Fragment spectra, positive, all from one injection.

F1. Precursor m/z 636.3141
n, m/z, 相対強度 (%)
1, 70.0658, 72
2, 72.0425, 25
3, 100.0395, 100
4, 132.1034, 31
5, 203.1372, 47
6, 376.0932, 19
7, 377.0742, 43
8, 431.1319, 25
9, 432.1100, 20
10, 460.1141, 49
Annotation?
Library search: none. No confident formula. By mass alone: 132.1034 C6H14NO2+, 72.0425 C3H6NO+, 70.0658 C4H8N+. Commonly read as 70.0658 (proline immonium), though other structures fit. RT 1542 s.

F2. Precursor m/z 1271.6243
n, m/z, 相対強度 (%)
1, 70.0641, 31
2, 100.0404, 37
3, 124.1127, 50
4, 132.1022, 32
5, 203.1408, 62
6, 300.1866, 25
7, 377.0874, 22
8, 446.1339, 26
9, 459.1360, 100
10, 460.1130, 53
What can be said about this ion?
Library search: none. No confident formula. By mass alone: 124.1127 C8H14N+, 100.0404 C4H6NO2+, 70.0641 C4H8N+. Commonly read as 70.0641 (proline immonium), though other structures fit. RT 1543 s.

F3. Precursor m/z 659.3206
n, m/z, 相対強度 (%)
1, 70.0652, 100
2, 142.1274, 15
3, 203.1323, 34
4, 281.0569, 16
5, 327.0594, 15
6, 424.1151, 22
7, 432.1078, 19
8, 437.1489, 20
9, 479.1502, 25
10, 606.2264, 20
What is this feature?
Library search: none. No confident formula. By mass alone: 70.0652 C4H8N+. Commonly read as 70.0652 (proline immonium), though other structures fit. RT 1547 s.

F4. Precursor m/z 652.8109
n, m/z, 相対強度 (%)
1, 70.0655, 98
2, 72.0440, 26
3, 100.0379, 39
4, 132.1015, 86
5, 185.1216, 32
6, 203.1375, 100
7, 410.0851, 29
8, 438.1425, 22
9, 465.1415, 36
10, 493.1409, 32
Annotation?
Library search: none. No confident formula. By mass alone: 72.0440 C3H6NO+, 70.0655 C4H8N+. Commonly read as 70.0655 (proline immonium), though other structures fit. RT 1542 s.

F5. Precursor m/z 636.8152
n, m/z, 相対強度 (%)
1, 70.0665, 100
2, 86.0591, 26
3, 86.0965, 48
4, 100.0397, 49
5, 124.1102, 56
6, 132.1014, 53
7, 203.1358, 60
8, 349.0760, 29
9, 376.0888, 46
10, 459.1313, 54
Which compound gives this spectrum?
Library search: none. No confident formula. By mass alone: 100.0397 C4H6NO2+, 86.0965 C5H12N+, 86.0591 C4H8NO+, 70.0665 C4H8N+. Commonly read as 86.0965 (leucine or isoleucine immonium), 70.0665 (proline immonium), though other structures fit. RT 1545 s.

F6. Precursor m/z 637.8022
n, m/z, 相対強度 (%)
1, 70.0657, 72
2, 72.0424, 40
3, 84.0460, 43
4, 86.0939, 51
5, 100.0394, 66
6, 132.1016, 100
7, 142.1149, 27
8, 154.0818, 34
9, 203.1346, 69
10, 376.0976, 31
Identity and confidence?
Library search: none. No confident formula. By mass alone: 84.0460 C4H6NO+, 72.0424 C3H6NO+, 70.0657 C4H8N+. Commonly read as 84.0460 (glutamate or glutamine fragment), 70.0657 (proline immonium), though other structures fit. RT 1545 s.

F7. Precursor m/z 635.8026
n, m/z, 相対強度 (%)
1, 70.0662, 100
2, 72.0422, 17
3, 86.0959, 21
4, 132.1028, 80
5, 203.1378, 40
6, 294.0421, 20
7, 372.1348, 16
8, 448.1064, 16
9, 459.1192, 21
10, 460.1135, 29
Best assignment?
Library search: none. No confident formula. By mass alone: 86.0959 C5H12N+, 70.0662 C4H8N+. Commonly read as 86.0959 (leucine or isoleucine immonium), 70.0662 (proline immonium), though other structures fit. RT 1542 s.

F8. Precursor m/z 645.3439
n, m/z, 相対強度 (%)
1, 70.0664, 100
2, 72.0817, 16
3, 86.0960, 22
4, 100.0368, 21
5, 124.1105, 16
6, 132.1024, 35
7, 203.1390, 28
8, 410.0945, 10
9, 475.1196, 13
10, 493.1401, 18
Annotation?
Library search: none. No confident formula. By mass alone: 86.0960 C5H12N+, 72.0817 C4H10N+, 70.0664 C4H8N+. Commonly read as 86.0960 (leucine or isoleucine immonium), 70.0664 (proline immonium), though other structures fit. RT 1542 s.

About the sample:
Species: Nocardia sp.
MS platform: 6530A Q-TOF LC/MS
Preparation in this study: Bacterial extracts at 300 ng/uL, 2 uL injection, reverse phase C18 LC, positive electrospray ionization on an Agilent 6530A Q-TOF.
Strain: CC216A
Latitude and longitude as deposited: 26.59 N, 102.03 W
Dataset: Mexican Actinobacterial Isolates
Accession: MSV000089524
